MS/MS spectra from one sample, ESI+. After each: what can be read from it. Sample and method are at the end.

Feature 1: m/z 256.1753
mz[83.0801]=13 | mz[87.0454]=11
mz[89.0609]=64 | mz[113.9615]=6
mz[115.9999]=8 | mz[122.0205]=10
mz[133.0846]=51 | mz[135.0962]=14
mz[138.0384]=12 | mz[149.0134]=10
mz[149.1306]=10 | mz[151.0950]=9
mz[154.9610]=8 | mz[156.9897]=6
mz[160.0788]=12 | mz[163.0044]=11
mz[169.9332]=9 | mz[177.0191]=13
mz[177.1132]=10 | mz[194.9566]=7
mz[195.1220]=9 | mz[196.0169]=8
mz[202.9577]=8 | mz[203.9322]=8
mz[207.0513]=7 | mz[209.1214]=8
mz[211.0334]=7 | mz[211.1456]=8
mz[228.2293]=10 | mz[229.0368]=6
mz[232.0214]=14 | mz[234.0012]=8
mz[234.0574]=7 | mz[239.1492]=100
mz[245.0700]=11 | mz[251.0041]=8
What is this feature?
Best ion formula, uncertain: C10H26NO6+. Elutes at 1.3 min.

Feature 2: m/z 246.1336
mz[83.0859]=12 C6H11+ | mz[85.0648]=9 C5H9O+
mz[95.0491]=14 C6H7O+ | mz[111.0388]=10
mz[112.0746]=8 C6H10NO+ | mz[113.0622]=32
mz[114.0566]=33 | mz[128.9623]=8
mz[134.0795]=100 C5H12NO3+ | mz[154.0513]=12
mz[159.0296]=7 | mz[163.9910]=8
mz[182.1197]=16 | mz[199.1393]=8
mz[203.9866]=8 | mz[211.0891]=8
mz[216.9213]=7 | mz[220.1090]=10
mz[226.1789]=11 | mz[228.1094]=6
mz[231.0879]=4 | mz[246.1332]=61 C11H20NO5+ precursor
What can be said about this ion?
Best ion formula, uncertain: C11H20NO5+. A better scan would help confirm this. Confidence 0.77. Elutes at 1.3 min.

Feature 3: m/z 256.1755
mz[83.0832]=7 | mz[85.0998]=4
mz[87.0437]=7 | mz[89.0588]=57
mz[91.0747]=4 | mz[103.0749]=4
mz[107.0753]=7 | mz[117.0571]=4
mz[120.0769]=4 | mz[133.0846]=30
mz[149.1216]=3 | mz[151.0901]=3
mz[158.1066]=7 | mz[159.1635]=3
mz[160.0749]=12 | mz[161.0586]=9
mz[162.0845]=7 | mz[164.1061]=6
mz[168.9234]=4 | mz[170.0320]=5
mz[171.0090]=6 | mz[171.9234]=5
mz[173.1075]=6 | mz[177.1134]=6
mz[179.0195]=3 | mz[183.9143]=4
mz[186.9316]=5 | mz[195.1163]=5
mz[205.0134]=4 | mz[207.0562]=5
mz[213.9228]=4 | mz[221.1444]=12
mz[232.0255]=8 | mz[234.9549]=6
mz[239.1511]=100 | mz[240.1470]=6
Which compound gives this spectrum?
Best ion formula, uncertain: C10H26NO6+. This ion alone may not settle the call. Elutes at 1.3 min.

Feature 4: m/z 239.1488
mz[87.0473]=8 | mz[89.0595]=100 C4H9O2+
mz[113.9650]=4 | mz[124.0241]=6
mz[133.0843]=97 C6H13O3+ | mz[134.8802]=3
mz[151.0988]=16 | mz[177.1125]=17
mz[178.9151]=4 | mz[188.9220]=5
mz[191.9381]=6 | mz[195.1216]=10 C8H19O5+ (loss of C2H4O)
mz[208.0764]=5 | mz[214.9318]=6
mz[219.0229]=4 | mz[221.1560]=6
mz[239.1490]=33 C10H23O6+ precursor
Which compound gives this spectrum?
Likely pentaethylene glycol, OCCOCCOCCOCCOCCO (C10H22O6, [M+H]+). Likely class: Organooxygen compounds. A better scan would help confirm this. Confidence 0.86. Elutes at 1.3 min.
Ranked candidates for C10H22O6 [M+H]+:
pentaethylene glycol, OCCOCCOCCOCCOCCO (86%)
none of these (14%)

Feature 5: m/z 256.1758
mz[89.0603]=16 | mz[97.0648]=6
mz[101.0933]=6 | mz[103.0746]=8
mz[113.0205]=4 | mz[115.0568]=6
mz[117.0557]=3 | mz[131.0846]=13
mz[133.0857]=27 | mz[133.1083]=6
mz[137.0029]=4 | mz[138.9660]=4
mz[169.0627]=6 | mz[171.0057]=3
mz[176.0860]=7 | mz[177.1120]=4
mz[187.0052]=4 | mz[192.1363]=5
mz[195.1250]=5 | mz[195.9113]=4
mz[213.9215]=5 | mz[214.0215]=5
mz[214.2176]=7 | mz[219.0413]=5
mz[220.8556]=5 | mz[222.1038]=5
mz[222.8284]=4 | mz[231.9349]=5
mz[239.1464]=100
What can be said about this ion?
Best ion formula, uncertain: C10H26NO6+. A better scan would help confirm this. Elutes at 1.3 min.

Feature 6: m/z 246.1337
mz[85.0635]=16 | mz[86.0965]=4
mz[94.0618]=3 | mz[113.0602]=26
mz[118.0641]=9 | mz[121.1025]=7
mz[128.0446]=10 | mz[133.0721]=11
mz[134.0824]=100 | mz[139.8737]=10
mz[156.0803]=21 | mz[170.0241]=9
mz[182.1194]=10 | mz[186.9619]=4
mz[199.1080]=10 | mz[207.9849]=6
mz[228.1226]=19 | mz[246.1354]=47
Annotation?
Best ion formula, uncertain: C11H20NO5+. A better scan would help confirm this. Elutes at 1.3 min.

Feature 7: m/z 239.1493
mz[89.0586]=100 C4H9O2+ | mz[90.0604]=4
mz[97.1061]=5 | mz[132.8988]=3
mz[133.0860]=79 C6H13O3+ | mz[138.1106]=6
mz[144.9971]=5 | mz[148.0738]=6
mz[151.0956]=5 C6H15O4+ (loss of C4H8O2) | mz[158.0595]=4
mz[163.0674]=4 | mz[177.1105]=18 C8H17O4+ (loss of C2H6O2)
mz[195.1285]=8 | mz[196.9196]=4
mz[198.9526]=5 | mz[200.9941]=2
mz[215.0230]=7 | mz[239.1508]=28
Best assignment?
Likely pentaethylene glycol, OCCOCCOCCOCCOCCO (C10H22O6, [M+H]+). A better scan would help confirm this. Confidence 0.86. Elutes at 1.3 min.
Ranked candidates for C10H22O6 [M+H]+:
pentaethylene glycol, OCCOCCOCCOCCOCCO (86%)
none of these (14%)

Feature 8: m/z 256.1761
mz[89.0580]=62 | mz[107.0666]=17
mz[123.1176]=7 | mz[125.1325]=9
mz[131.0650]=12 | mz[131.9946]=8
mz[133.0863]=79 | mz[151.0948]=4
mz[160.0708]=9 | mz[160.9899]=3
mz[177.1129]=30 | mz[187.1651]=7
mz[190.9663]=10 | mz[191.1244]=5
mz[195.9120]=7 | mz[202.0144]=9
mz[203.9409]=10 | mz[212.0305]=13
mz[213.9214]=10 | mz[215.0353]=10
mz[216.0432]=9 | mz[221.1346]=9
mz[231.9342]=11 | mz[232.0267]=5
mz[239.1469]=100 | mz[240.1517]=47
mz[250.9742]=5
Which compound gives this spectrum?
Best ion formula, uncertain: C10H26NO6+. This ion alone may not settle the call. Elutes at 1.3 min.

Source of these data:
Species: Homo sapiens
Instrument: maXis
Study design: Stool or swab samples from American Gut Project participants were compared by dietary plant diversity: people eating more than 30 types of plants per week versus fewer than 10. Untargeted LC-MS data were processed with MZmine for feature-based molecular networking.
This injection: method: maXis QTOF LC-MS
Data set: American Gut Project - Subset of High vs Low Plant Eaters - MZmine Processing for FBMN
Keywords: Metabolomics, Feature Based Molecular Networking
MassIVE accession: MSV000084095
